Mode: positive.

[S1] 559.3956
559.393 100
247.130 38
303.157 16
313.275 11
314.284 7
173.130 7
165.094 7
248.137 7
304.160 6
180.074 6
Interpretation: Ion formula probably C32H56NaO6+. Elutes at 14.3 min.
Peak assignments: 247.130 C13H20NaO3+ | 303.157 C16H24NaO4+ | 559.393 precursor

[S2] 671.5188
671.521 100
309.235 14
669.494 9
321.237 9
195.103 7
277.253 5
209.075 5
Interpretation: Ion formula probably C42H71O6+. This scan alone may not settle the call. Elutes at 15.9 min.

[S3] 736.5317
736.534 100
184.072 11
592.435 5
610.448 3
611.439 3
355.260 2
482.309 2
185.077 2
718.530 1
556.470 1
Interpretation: Mass differences fit C6H12O6 to 556.470. No formula scored well. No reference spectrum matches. Elutes at 13.4 min.

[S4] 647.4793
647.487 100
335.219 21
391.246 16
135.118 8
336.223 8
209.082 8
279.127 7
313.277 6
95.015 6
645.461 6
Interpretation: Ion formula probably C37H68NaO7+. This scan alone may not settle the call. Elutes at 14.9 min.

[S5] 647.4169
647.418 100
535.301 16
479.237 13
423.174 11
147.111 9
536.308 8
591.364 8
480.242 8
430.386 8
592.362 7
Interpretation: No formula scored well. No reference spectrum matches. Elutes at 15.6 min.

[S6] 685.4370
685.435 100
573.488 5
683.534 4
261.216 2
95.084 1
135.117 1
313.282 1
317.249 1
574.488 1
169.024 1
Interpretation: Fragments with one fitting formula: 169.024 C6H5N2O4+, 135.117 C10H15+. No formula scored well. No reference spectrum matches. Elutes at 16.1 min.

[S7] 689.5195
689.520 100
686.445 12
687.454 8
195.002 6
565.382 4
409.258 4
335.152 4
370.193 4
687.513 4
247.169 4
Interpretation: Ion formula probably C37H74N2O7P+. This scan alone may not settle the call. Elutes at 13.8 min.

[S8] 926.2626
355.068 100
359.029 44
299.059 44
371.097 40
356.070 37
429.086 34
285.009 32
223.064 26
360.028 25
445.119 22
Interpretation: Reads as siloxane background ion. Elutes at 14.8 min.

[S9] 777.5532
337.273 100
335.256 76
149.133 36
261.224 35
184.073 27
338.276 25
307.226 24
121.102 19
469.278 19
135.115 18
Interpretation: No formula scored well. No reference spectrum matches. Elutes at 13.5 min.

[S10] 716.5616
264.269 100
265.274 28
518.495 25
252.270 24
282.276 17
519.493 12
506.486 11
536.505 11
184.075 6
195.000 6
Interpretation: Ion C40H78NO9+, likely [M+H]+ of C40H77NO9; structure open. This scan alone may not settle the call. Elutes at 14.0 min.
Peak assignments: 184.075 C12H10NO+ | 264.269 C18H34N+ | 519.493 C38H63+ loss of C2H15NO9 | 536.505 C34H66NO3+ loss of C6H12O6

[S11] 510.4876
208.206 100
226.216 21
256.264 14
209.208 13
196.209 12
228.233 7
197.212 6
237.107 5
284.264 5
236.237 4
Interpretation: Likely the lipid Cer 32:1;O2 (C32H63NO3, [M+H]+). Elutes at 15.6 min.
Peak assignments: 208.206 C14H26N+ | 226.216 C14H28NO+ | 228.233 C14H30NO+ | 236.237 C16H30N+ | 256.264 C16H34NO+

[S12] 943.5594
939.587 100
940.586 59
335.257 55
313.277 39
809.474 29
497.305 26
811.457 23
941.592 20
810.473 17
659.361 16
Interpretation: No formula scored well. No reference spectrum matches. Elutes at 14.1 min.

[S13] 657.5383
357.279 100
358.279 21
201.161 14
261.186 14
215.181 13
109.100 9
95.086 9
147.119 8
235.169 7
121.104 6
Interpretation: Ion C42H73O5+, likely [M+H]+ of C42H72O5; structure open. This scan alone may not settle the call. Elutes at 14.9 min.
Peak assignments: 95.086 C7H11+ | 235.169 C15H23O2+ | 357.279 C24H37O2+
Chance of each structure for C42H72O5 [M+H]+: CCCCCCCCC=CCCCCCCCC(=O)OC1CCC2(C)C(CCC3C2CC(O)C2(C)C(C(C)CCC(=O)O)CCC32)C1 0.13 | CCCCCCCCC=CCCCCCCCC(=O)OC1CCC2(C)C(C1)CC(O)C1C2CCC2(C)C(C(C)CCC(=O)O)CCC12 (in silico) 0.09 | CCCCCCCCC=CCCCCCCCC(=O)OC1CC2CC(O)CCC2(C)C2CCC3(C)C(C(C)CCC(=O)O)CCC3C12 0.04 | other 0.74

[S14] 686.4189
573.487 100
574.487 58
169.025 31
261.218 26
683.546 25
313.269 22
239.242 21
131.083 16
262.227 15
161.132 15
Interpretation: Fragments with one fitting formula: 161.132 C12H17+. No formula scored well. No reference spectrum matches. Elutes at 15.9 min.

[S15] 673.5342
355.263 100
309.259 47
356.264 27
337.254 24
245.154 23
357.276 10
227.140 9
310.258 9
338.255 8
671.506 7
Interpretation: Ion formula probably C42H73O6+. The call may need more than this one scan. Elutes at 14.9 min.

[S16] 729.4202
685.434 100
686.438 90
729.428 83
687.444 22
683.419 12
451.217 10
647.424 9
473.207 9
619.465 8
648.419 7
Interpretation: Mass differences fit CO2 to 685.434, CH2O2 to 683.419. No formula scored well. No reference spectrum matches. Elutes at 16.3 min.

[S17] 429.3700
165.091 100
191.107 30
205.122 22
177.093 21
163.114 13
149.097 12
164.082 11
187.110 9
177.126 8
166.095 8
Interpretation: Composition C29H49O2+; not identified further. Class: Prenol lipids. This scan alone may not settle the call. Elutes at 16.3 min.
Peak assignments: 164.082 C10H12O2+• | 165.091 C10H13O2+ | 177.126 C12H17O+ | 191.107 C12H15O2+ | 205.122 C13H17O2+
Chance of each structure for C29H48O2 [M+H]+: C=C(C)CCCC(C)CCCC(C)CCCC1(C)CCc2c(C)c(O)c(C)c(C)c2O1 0.30 | C=C(C)C(CCC(C)CCCC(C)C)CCC1(C)CCc2c(C)c(O)c(C)c(C)c2O1 0.03 | other 0.67

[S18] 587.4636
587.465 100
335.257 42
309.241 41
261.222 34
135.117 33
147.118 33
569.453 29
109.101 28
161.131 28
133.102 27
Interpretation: Ion formula probably C37H63O5+. Elutes at 14.1 min.
Peak assignments: 109.101 C8H13+ | 133.102 C10H13+ | 135.117 C10H15+ | 147.118 C11H15+ | 161.131 C12H17+ | 261.222 C18H29O+ | 309.241 C19H33O3+ | 335.257 C21H35O3+ | 587.465 precursor

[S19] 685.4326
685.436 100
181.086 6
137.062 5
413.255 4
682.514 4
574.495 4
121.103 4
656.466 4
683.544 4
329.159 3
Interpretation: Composition C42H63NaO4P+; not identified further. Another ion of the same compound would help confirm this. Elutes at 15.0 min.

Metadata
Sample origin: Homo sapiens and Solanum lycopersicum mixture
MS platform: maXis
Study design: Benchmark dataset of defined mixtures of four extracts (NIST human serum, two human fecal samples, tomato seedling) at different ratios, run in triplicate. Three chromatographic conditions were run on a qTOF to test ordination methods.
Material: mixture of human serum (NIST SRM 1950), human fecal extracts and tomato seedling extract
Serum percent: 0
Extract: 70/30 methanol/water, SPE Oasis HLB
Dataset: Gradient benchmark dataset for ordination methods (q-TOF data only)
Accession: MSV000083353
